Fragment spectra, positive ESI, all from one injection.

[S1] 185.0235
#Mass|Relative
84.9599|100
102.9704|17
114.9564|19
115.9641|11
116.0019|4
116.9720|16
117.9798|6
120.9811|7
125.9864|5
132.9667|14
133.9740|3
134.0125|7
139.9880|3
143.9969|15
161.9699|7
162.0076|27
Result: Reads as inorganic or metal-containing ion. Retention time: 15.6 min.

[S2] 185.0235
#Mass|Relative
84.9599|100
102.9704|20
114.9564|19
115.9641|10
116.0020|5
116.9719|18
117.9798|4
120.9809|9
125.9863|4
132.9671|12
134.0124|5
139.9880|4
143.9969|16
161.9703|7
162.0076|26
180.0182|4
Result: Reads as inorganic or metal-containing ion. Retention time: 15.7 min.

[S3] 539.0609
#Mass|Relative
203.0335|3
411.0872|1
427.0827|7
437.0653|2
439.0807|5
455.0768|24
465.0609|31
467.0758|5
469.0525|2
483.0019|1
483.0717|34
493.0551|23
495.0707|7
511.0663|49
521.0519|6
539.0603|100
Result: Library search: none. Candidate ion formulas, none certain: C21H19N2O13S+, score 0.25. Precursor loses CO to 511.0663, CO2 to 495.0707, CH2O2 to 493.0551, C2H2O3 to 465.0609. Retention time: 15.5 min.

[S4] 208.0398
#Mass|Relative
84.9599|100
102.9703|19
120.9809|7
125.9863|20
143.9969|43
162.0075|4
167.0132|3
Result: Probably not a sample metabolite as such: calcium adduct ion, CaC7H10N3O2+. Retention time: 15.5 min.

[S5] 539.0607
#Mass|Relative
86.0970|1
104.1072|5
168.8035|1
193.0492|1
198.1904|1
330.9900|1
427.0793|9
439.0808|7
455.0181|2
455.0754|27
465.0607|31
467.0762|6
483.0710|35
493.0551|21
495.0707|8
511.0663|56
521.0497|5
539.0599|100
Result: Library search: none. Candidate ion formulas, none certain: C21H19N2O13S+, score 0.24; C15H20N2NaO18+, score 0.10. Precursor loses CO to 511.0663, CO2 to 495.0707, CH2O2 to 493.0551, C2H2O3 to 465.0607. Small ions: 104.1072 C5H14NO+. Retention time: 15.9 min.

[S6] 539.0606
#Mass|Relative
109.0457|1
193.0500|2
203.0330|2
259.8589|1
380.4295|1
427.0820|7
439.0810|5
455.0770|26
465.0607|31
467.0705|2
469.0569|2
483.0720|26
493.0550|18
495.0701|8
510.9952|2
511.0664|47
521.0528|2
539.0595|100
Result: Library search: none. Candidate ion formulas, none certain: C21H19N2O13S+, score 0.29. Precursor loses CO to 511.0664, CO2 to 495.0701, CH2O2 to 493.0550, C2H2O3 to 465.0607. Retention time: 16.0 min.

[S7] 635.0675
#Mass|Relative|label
175.0388|10|C10H7O3+
237.0392|4|C11H9O6+
247.0237|74|C12H7O6+
261.0394|44|C13H9O6+
271.0596|3|
273.0390|12|C14H9O6+
275.0189|3|
283.0233|10|
301.0339|12|C15H9O7+
315.0490|47|C16H11O7+
329.0289|100|C16H9O8+
Result: Tentative composition C30H19O16+. Retention time: 15.8 min.

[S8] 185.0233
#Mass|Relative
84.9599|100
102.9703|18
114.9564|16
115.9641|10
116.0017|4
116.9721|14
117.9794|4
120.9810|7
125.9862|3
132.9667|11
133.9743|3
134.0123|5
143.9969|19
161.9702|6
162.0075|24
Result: Probably not a sample metabolite as such: calcium adduct ion, CaC5H9N2O3+. Retention time: 15.4 min.

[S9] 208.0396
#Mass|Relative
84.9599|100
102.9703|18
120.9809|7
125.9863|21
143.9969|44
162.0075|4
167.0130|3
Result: Probably not a sample metabolite as such: calcium adduct ion, CaC7H10N3O2+. Retention time: 15.6 min.

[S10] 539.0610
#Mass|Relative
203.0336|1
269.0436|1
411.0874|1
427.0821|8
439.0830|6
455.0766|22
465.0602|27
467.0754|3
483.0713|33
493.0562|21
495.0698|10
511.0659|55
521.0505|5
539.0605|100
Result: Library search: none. Candidate ion formulas, none certain: C21H19N2O13S+, score 0.22; C15H20N2NaO18+, score 0.09. Precursor loses CO to 511.0659, CO2 to 495.0698, CH2O2 to 493.0562, C2H2O3 to 465.0602. Retention time: 15.6 min.

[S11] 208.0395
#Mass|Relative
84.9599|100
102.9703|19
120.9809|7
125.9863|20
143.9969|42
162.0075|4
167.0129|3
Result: Probably not a sample metabolite as such: calcium adduct ion, CaC7H10N3O2+. Retention time: 15.6 min.

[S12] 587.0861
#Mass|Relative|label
270.0150|8|
284.8751|2|
285.0394|9|C15H9O6+
303.0501|100|C15H11O7+
331.0450|73|C16H11O8+
488.0368|3|
499.0642|2|
510.0533|4|
511.0722|2|
527.0608|12|C28H15O11+
538.0503|8|
555.0533|4|C29H15O12+
570.0766|8|
Result: Ion C30H19O13+, likely [M+H]+ of C30H18O13; structure open. This scan alone may not settle the call. Retention time: 15.5 min.

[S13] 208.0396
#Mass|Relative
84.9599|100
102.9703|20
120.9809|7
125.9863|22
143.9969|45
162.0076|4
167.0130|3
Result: Probably not a sample metabolite as such: calcium adduct ion, CaC7H10N3O2+. Retention time: 15.7 min.

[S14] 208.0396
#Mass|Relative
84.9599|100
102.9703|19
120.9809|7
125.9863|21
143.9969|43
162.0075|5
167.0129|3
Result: Probably not a sample metabolite as such: calcium adduct ion, CaC7H10N3O2+. Retention time: 15.8 min.

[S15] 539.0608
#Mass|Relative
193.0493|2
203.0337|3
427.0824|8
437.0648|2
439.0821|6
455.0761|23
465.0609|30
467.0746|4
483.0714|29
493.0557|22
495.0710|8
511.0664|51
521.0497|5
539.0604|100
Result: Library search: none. Candidate ion formulas, none certain: C27H16NaO11+, score 0.30. Precursor loses CO to 511.0664, CO2 to 495.0710, CH2O2 to 493.0557, C2H2O3 to 465.0609. Retention time: 15.4 min.

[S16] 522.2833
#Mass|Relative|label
81.0702|21|C6H9+
83.0858|3|
88.0395|64|C3H6NO2+
93.0699|7|C7H9+
95.0855|22|C7H11+
98.9842|10|H4O4P+
106.0499|31|C3H8NO3+
107.0855|3|
109.1014|13|C8H13+
119.0860|3|
121.1014|9|C9H13+
123.1169|7|C9H15+
133.1009|4|
135.1172|3|
155.0108|24|C3H8O5P+
165.1644|2|
173.0214|7|C3H10O6P+
245.2267|12|C18H29+
263.2370|20|C18H31O+
337.2740|100|C21H37O3+
350.2702|7|C21H36NO3+
461.2057|2|
Result: Tentatively the lipid LPS 18:2 (C24H44NO9P, [M+H]+). Retention time: 15.7 min.

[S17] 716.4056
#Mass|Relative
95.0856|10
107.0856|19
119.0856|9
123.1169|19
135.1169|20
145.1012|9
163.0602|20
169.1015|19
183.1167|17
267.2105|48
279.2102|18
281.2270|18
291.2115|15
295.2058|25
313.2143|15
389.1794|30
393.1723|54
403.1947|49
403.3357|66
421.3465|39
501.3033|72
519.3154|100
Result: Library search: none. No formula scored well. Small ions: 169.1015 C13H13+, 145.1012 C11H13+, 135.1169 C10H15+, 123.1169 C9H15+, 119.0856 C9H11+, 107.0856 C8H11+, 95.0856 C7H11+. Retention time: 15.6 min.

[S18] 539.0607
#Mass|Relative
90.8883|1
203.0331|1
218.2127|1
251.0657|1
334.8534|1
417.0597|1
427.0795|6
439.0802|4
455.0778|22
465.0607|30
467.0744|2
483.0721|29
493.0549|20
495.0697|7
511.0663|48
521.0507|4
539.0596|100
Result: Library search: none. Candidate ion formulas, none certain: C21H19N2O13S+, score 0.19; C15H20N2NaO18+, score 0.10. Precursor loses CO to 511.0663, CO2 to 495.0697, CH2O2 to 493.0549, C2H2O3 to 465.0607. Retention time: 15.8 min.

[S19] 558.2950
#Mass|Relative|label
86.0966|76|C5H12N+
104.1073|4|
162.9557|89|C2H5KO4P+
304.9236|4|
327.9823|4|
337.2773|10|C24H35N+•
499.2224|100|C23H41KO7P+
540.1007|5|
558.2913|37|precursor
Result: Ion C26H50KNO7P+, likely [M+K]+ of C26H50NO7P; structure open. Retention time: 15.9 min.

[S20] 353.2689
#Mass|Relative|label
79.0544|12|C6H7+
81.0700|57|C6H9+
93.0700|32|C7H9+
95.0856|58|C7H11+
107.0853|46|C8H11+
109.1012|32|C8H13+
121.1012|39|C9H13+
123.1170|13|C9H15+
131.0856|22|C10H11+
133.1016|12|C10H13+
135.1169|45|C10H15+
145.1008|10|C11H13+
147.1166|21|C11H15+
149.1329|41|C11H17+
159.1166|24|C12H15+
161.1329|24|C12H17+
163.1482|27|C12H19+
173.1326|30|C13H17+
187.1485|10|C14H19+
243.2112|38|C18H27+
261.2214|100|C18H29O+
335.2577|13|C21H35O3+
Result: Tentatively the lipid MG 18:3 (C21H36O4, [M+H]+). Retention time: 15.5 min.

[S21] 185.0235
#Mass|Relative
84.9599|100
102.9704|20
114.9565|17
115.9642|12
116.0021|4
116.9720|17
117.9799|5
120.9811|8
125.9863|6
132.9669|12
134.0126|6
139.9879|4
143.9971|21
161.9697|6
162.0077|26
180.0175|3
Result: Probably not a sample metabolite as such: calcium adduct ion, CaC5H9N2O3+. Retention time: 15.5 min.

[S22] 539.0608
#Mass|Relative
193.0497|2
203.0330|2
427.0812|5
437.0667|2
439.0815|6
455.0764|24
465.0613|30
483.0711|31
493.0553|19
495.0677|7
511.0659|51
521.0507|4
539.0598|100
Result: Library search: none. Candidate ion formulas, none certain: C18H17F2N2O15+, score 0.23. Precursor loses CO to 511.0659, CH2O2 to 493.0553, C2H2O3 to 465.0613. Retention time: 15.7 min.

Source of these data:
Organism or sample type: Fusarium culmorum
Mass spectrometer: Q-Exactive
Preparation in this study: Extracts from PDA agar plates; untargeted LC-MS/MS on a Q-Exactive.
Treatment: monoculture
Medium: PDA agar
Study: Fusarium - Serratia Interaction
Tags: Fusarium, Serratia, Microbial Interaction, Non-targted Metabolomics
